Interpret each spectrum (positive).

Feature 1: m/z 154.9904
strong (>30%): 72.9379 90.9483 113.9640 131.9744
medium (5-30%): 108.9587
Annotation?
Likely inorganic or metal-containing ion. Estimated probability 0.80. RT = 35 s

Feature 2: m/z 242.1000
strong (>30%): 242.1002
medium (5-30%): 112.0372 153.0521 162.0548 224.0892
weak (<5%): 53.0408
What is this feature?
[M+Na]+ of C9H17NO5; best candidate, uncertain: pantothenic acid, CC(C)(CO)C(O)C(=O)NCCC(=O)O. Estimated probability 0.58. RT = 36 s.
Candidates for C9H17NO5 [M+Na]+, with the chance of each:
- pantothenic acid, CC(C)(CO)C(O)C(=O)NCCC(=O)O (58%)
- not listed (42%)
Peaks:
- 242.1002 C9H17NNaO5+ precursor
- 224.0892 C9H15NNaO4+
- 153.0521 C6H10NaO3+
- 112.0372 C3H7NNaO2+

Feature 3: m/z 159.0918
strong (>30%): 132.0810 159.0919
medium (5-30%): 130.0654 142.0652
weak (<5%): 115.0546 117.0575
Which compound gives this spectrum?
Ion C10H11N2+, likely [M+H]+ of C10H10N2; structure open. Estimated probability 0.81. RT = 51 s.
Candidates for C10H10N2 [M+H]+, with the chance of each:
- 1,2,3,4-tetrahydropyrrolo[2,3-b]indole, c1ccc2c3c([nH]c2c1)NCC3 (15%)
- not listed (85%)
Peaks:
- 159.0919 C10H11N2+ precursor
- 142.0652 C10H8N+
- 132.0810 C9H10N+
- 130.0654 C9H8N+
- 115.0546 C9H7+

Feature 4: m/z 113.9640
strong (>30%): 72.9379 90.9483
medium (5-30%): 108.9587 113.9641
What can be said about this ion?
Probably not a sample metabolite as such: iron adduct ion, FeC2H4NO+. Estimated probability 0.97. RT = 52 s

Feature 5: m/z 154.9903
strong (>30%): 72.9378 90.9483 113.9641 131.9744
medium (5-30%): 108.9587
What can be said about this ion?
Likely inorganic or metal-containing ion. Estimated probability 0.80. RT = 56 s

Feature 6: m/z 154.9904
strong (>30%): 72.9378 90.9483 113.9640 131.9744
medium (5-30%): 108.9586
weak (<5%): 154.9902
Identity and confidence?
Likely inorganic or metal-containing ion. Estimated probability 0.80. RT = 77 s

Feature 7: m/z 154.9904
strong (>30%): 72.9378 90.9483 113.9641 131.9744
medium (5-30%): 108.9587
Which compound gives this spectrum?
Likely inorganic or metal-containing ion. Estimated probability 0.80. RT = 98 s

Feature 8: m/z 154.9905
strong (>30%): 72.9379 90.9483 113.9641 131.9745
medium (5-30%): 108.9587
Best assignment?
Likely inorganic or metal-containing ion. Estimated probability 0.80. RT = 118 s

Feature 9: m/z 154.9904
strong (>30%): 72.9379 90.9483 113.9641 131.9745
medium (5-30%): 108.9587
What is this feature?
Likely inorganic or metal-containing ion. Estimated probability 0.80. RT = 140 s

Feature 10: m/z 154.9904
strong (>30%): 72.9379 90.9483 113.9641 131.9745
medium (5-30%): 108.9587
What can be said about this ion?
Likely inorganic or metal-containing ion. Estimated probability 0.80. RT = 162 s

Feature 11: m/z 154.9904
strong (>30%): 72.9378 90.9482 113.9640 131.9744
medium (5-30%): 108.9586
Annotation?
Likely inorganic or metal-containing ion. Estimated probability 0.80. RT = 185 s

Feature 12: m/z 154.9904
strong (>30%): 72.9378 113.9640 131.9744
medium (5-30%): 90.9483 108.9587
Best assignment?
Likely inorganic or metal-containing ion. Estimated probability 0.80. RT = 206 s

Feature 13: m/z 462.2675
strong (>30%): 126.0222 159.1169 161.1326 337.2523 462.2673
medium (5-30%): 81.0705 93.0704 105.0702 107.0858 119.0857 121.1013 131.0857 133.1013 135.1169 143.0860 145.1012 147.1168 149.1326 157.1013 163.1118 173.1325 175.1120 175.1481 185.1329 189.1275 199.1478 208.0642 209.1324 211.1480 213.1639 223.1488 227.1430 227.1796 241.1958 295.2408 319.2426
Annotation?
Ion formula probably C26H40NO4S+. Estimated probability 0.64. RT = 221 s.
Peaks:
- 462.2673 C26H40NO4S+ precursor
- 319.2426 C24H31+
- 241.1958 C18H25+
- 227.1796 C17H23+
- 227.1430 C16H19O+
- 223.1488 C17H19+
- 213.1639 C16H21+
- 211.1480 C16H19+
- 209.1324 C16H17+
- 208.0642 C7H14NO4S+
- 199.1478 C15H19+
- 189.1275 C13H17O+
- 185.1329 C14H17+
- 175.1481 C13H19+
- 175.1120 C12H15O+
- 173.1325 C13H17+
- 163.1118 C11H15O+
- 161.1326 C12H17+
- 159.1169 C12H15+
- 157.1013 C12H13+
- 149.1326 C11H17+
- 147.1168 C11H15+
- 145.1012 C11H13+
- 143.0860 C11H11+
- 135.1169 C10H15+
- 133.1013 C10H13+
- 131.0857 C10H11+
- 126.0222 C2H8NO3S+
- 121.1013 C9H13+
- 119.0857 C9H11+
- 107.0858 C8H11+
- 105.0702 C8H9+
- 93.0704 C7H9+
- 81.0705 C6H9+

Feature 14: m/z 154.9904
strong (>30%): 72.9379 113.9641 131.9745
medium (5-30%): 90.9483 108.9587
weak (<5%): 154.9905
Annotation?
Likely inorganic or metal-containing ion. Estimated probability 0.80. RT = 229 s

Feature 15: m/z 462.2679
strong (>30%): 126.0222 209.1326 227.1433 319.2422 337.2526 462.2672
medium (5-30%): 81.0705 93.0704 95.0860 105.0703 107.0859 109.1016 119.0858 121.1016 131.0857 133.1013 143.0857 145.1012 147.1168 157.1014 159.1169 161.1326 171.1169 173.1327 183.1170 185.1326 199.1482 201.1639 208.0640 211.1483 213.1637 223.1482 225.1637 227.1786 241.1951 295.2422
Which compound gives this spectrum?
Ion formula probably C26H40NO4S+. Estimated probability 0.64. RT = 248 s.
Peaks:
- 462.2672 C26H40NO4S+ precursor
- 337.2526 C24H33O+
- 319.2422 C24H31+
- 295.2422 C22H31+
- 241.1951 C18H25+
- 227.1433 C16H19O+
- 225.1637 C17H21+
- 223.1482 C17H19+
- 213.1637 C16H21+
- 211.1483 C16H19+
- 209.1326 C16H17+
- 208.0640 C7H14NO4S+
- 201.1639 C15H21+
- 199.1482 C15H19+
- 185.1326 C14H17+
- 183.1170 C14H15+
- 173.1327 C13H17+
- 171.1169 C13H15+
- 161.1326 C12H17+
- 159.1169 C12H15+
- 157.1014 C12H13+
- 147.1168 C11H15+
- 145.1012 C11H13+
- 143.0857 C11H11+
- 133.1013 C10H13+
- 131.0857 C10H11+
- 126.0222 C2H8NO3S+
- 121.1016 C9H13+
- 119.0858 C9H11+
- 109.1016 C8H13+
- 107.0859 C8H11+
- 105.0703 C8H9+
- 95.0860 C7H11+
- 93.0704 C7H9+
- 81.0705 C6H9+

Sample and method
Sample origin: Mus musculus
MS platform: Q Exactive
Material: blood serum
Method: C18 RP UHPLC, Q Exactive, positive mode
Treatment: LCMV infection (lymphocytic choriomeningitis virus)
Extract: 80% methanol
Study: Lab Serum Samples 11122019
